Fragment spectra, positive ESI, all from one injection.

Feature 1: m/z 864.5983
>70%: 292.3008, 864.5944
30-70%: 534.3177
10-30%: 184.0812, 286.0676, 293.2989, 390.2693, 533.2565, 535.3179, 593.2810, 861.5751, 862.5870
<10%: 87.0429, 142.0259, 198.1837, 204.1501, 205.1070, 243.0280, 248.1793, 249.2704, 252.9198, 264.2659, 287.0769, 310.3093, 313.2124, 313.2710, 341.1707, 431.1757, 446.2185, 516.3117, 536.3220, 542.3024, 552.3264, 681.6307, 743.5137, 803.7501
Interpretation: Not annotated. Observed at 726 s.

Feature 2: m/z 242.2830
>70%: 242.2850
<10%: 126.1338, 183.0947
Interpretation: Tentative composition C16H36N+. A better scan would help confirm this. Observed at 724 s.

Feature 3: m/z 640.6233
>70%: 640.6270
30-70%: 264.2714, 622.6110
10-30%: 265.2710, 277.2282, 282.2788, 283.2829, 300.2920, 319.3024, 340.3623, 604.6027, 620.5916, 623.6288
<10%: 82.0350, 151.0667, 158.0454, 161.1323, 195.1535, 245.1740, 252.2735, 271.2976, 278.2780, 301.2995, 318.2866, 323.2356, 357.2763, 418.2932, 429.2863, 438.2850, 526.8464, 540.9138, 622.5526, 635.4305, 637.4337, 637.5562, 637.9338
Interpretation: A weak lead: Cer 40:0;O3, C40H81NO4, [M+H]+. Observed at 734 s.

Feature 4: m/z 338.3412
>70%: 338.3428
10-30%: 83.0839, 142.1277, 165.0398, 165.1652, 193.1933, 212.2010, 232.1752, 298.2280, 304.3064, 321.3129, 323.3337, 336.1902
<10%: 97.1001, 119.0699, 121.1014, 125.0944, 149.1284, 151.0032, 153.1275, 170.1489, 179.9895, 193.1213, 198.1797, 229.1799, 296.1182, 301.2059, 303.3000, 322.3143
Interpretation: Likely formula C22H43NO ([M+H]+, ion C22H44NO+). Observed at 724 s.

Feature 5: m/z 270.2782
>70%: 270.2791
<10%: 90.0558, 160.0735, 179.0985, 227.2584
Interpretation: Tentative composition C17H36NO+. A better scan would help confirm this. Observed at 714 s.

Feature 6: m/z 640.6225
>70%: 640.6241 [precursor]
30-70%: 282.2783 [C18H36NO+], 622.6152 [C40H80NO3+ (loss of H2O)], 623.6220
10-30%: 264.2691 [C18H34N+], 283.2841, 300.2892 [C18H38NO2+], 318.2950, 319.3031, 604.6038 [C40H78NO2+ (loss of 2 H2O)], 620.5873, 621.6036, 637.4058
<10%: 85.1003 [C6H13+], 111.1144, 124.1196, 125.1297, 133.0878, 137.0076, 148.1201, 191.0142, 233.1889 [C16H25O+], 236.2274, 263.1852, 268.1027, 270.2812, 290.7220, 328.1321, 340.3595 [C22H46NO+], 395.0075, 425.7612, 430.4124, 492.0554, 527.2574, 605.6123, 638.5889
Interpretation: A weak lead: Cer 40:0;O3, C40H81NO4, [M+H]+. (p = 0.57). Observed at 733 s.

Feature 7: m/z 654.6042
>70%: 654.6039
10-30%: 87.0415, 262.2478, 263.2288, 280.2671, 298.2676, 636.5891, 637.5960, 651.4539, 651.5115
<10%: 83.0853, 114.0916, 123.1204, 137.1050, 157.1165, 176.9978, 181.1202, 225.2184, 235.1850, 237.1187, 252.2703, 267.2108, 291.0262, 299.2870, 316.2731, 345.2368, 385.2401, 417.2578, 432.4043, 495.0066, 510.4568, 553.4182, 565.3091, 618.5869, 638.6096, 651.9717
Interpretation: Tentative composition C40H80NO5+. Observed at 730 s.

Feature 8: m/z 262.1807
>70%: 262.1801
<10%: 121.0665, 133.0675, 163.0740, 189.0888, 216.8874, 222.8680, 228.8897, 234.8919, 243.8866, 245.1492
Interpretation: Tentative composition C16H24NO2+. Observed at 730 s.

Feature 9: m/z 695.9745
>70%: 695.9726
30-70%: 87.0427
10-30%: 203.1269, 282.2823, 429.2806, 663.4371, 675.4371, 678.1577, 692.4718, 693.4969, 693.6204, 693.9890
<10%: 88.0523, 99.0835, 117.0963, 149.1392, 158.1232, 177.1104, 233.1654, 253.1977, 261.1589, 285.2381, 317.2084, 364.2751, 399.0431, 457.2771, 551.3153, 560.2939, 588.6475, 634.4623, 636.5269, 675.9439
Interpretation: No confident match or formula. Observed at 718 s.

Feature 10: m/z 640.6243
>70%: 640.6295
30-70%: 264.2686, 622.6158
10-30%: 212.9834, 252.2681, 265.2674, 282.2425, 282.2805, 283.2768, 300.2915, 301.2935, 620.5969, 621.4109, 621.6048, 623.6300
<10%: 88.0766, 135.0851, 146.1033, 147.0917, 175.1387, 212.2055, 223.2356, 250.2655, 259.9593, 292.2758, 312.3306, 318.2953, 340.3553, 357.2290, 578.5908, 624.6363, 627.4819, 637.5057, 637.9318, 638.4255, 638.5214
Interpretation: Neutral losses: H2O to 622.6158. Tentative formulas, best first: C40H82NO4+ (59% of fragment height). If right, neutral C40H81NO4, [M+H]+. Assuming C40H82NO4+: peaks explained: 622.6158 C40H80NO3+, 340.3553 C22H46NO+, 300.2915 C18H38NO2+, 282.2805 C18H36NO+, 282.2425 C17H32NO2+, 264.2686 C18H34N+, 252.2681 C17H34N+, 88.0766 C4H10NO+. Observed at 724 s.

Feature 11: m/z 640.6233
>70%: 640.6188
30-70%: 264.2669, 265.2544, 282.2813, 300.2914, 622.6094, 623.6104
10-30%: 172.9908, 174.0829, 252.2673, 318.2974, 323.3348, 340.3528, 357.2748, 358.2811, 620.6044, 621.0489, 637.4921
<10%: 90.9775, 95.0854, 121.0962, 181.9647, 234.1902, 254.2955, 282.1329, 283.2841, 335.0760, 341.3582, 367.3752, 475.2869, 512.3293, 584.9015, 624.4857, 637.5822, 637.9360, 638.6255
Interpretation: Composition C40H82NO4+; not identified further. Observed at 731 s.

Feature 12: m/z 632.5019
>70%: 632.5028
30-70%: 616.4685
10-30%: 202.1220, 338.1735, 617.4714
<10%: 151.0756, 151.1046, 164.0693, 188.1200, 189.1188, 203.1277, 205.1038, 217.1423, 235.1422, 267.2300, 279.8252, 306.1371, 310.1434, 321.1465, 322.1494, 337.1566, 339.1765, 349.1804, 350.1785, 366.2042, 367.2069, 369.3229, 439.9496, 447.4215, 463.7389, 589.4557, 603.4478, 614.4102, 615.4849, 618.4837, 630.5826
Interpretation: Tentative formulas, best first: C35H71NO6P+ (70% of fragment height). Observed at 717 s.

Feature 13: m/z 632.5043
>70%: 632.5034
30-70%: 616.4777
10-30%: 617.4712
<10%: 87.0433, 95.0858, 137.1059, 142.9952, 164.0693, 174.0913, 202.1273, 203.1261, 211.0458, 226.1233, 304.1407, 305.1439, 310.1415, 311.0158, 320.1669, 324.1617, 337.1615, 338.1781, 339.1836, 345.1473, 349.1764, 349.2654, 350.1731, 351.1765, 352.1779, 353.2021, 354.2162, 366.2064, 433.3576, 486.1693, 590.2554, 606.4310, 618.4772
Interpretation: Unknown. Observed at 715 s.

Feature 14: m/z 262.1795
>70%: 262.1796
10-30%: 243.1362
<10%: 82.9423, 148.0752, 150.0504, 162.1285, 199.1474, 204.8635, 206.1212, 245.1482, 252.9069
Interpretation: Tentative composition C16H24NO2+. Observed at 728 s.

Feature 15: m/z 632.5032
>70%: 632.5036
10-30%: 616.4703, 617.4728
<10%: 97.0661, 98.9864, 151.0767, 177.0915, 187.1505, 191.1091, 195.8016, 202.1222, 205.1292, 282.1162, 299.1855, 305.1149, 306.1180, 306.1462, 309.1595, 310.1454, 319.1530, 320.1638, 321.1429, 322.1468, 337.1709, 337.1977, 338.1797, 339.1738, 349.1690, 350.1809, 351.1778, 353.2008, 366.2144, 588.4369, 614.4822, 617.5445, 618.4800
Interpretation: Tentative formulas, best first: C35H71NO6P+ (78% of fragment height). Observed at 720 s.

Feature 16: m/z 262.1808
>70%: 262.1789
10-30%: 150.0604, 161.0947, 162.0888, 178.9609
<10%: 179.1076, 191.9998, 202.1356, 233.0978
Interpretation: Composition C16H24NO2+; not identified further. A better scan would help confirm this. Observed at 729 s.

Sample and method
Mass spectrometer: maXis
This injection: run type: blank
Data set: CalTech murine model autism study
Keywords: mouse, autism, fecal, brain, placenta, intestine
